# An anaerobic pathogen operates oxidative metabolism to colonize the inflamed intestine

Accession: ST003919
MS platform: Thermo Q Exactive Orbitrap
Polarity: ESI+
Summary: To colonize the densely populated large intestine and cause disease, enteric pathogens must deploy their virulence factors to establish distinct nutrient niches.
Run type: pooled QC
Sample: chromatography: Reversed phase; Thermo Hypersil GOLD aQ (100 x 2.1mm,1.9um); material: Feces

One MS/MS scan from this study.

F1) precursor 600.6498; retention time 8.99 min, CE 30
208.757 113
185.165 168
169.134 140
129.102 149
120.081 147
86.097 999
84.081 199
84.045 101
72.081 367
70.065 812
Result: Low-mass fragments fit 169.134 C9H17N2O+, 129.102 C6H13N2O+, 120.081 C8H10N+, 86.097 C5H12N+, 84.081 C5H10N+, 84.045 C4H6NO+, 72.081 C4H10N+, 70.065 C4H8N+. The spectrum may be mixed.
